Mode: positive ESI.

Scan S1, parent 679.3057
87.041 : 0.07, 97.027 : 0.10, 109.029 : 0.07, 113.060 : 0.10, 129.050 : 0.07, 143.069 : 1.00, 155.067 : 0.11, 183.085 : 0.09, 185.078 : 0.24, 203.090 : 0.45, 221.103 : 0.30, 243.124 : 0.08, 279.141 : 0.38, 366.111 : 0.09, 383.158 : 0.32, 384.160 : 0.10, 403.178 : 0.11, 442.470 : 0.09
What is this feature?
C27H51O19+; most likely C27H50O19 as [M+H]+. No structure assigned. Estimated probability 0.79. Retention time: 1.9 min.
Assigned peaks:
- 109.029 C6H5O2+
- 113.060 C6H9O2+
- 143.069 C7H11O3+
- 183.085 C6H15O6+
- 203.090 C9H15O5+
- 221.103 C9H17O6+
- 243.124 C12H19O5+
- 403.178 C15H31O12+

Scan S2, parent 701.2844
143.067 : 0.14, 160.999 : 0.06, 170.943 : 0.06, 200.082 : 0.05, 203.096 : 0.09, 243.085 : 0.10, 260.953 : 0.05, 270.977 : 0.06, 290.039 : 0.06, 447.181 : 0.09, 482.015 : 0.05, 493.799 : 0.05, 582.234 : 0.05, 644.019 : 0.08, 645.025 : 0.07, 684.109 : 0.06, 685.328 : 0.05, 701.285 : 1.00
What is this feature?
Best ion formula, uncertain: C27H50NaO19+. This ion alone may not settle the call. Retention time: 1.9 min.

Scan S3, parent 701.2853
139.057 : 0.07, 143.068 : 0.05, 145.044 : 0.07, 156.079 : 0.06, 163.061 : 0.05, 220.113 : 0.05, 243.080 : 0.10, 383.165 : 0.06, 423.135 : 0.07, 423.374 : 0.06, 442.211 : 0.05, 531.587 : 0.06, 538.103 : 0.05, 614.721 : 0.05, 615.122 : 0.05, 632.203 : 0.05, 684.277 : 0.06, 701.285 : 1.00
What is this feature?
Best ion formula, uncertain: C27H50NaO19+. This ion alone may not settle the call. Retention time: 1.9 min.

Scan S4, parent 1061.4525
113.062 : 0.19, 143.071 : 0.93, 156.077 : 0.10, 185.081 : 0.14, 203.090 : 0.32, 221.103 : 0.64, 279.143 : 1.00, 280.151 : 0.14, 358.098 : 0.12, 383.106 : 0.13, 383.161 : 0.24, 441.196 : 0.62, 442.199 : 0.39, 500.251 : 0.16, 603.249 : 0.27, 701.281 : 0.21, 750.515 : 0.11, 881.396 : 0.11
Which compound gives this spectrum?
Low-mass fragments fit 143.071 C7H11O3+. Retention time: 2.0 min.

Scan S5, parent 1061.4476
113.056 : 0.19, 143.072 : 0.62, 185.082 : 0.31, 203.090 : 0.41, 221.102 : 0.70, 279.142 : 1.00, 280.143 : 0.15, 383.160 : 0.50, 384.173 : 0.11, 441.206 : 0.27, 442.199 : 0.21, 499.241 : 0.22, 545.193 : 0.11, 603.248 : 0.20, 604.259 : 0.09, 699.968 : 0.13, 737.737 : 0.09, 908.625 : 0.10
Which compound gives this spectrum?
Not annotated. Retention time: 2.0 min.

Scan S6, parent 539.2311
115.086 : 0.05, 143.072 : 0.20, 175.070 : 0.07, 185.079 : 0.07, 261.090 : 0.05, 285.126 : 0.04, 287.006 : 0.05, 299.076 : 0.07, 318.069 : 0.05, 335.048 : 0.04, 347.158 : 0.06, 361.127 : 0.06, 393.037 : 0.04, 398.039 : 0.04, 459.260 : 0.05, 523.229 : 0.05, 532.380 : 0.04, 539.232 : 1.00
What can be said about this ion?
Low-mass fragments fit 115.086 C5H11N2O+. Retention time: 2.1 min.

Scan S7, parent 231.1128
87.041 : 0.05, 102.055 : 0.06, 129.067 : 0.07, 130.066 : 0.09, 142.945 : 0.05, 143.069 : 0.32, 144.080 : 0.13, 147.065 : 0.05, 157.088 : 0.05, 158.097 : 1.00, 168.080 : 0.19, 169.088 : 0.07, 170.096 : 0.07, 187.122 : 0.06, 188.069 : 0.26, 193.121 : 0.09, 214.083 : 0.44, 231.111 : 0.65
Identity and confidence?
[M+H]+ of C13H14N2O2; best candidate, uncertain: Tetrahydroharman-3-carboxylic acid, CC1NC(C(=O)O)Cc2c1[nH]c1ccccc21. Likely class: Harmala alkaloids. A better scan would help confirm this. Estimated probability 0.70. Retention time: 2.1 min.
Assigned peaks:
- 102.055 C4H8NO2+
- 130.066 C9H8N+
- 144.080 C10H10N+ loss of C3H5NO2
- 158.097 C11H12N+ loss of C2H3NO2
- 168.080 C12H10N+ loss of CH5NO2
- 170.096 C12H12N+ loss of CH3NO2
- 187.122 C12H15N2+ loss of CO2
- 231.111 C13H15N2O2+ precursor
Structure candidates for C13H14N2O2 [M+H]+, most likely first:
- Tetrahydroharman-3-carboxylic acid, CC1NC(C(=O)O)Cc2c1[nH]c1ccccc21 70%
- none of these 30%

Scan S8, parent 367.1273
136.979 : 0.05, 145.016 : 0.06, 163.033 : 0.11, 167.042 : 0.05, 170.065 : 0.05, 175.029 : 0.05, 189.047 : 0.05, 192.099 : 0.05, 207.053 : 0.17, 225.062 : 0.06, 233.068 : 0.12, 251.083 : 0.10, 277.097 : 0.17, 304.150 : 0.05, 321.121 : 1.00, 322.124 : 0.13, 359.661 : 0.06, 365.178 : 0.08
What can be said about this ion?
C18H18F3N2O3+; most likely C18H17F3N2O3 as [M+H]+. No structure assigned. A better scan would help confirm this. Estimated probability 0.80. Retention time: 2.1 min.
Assigned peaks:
- 163.033 C2H6F3N2O3+
- 192.099 C9H13F3N+
- 225.062 C11H8F3N2+
- 251.083 C12H12FN2O3+
- 277.097 C14H14FN2O3+ loss of C4H4F2
- 321.121 C17H16F3N2O+ loss of CH2O2
Structure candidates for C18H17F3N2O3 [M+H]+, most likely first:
- Ridogrel, O=C(O)CCCCON=C(c1cccnc1)c1cccc(C(F)(F)F)c1 25%
- none of these 75%

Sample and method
Species: Homo sapiens
Instrument: maXis impact HD
Study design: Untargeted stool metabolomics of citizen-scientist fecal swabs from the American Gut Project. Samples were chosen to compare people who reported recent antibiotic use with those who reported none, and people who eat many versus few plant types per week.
Material: stool (fecal swab)
Method: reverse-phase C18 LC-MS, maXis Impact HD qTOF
Extract: 90% ethanol-water
Dataset: American Gut Phase 1 - Metabolomics
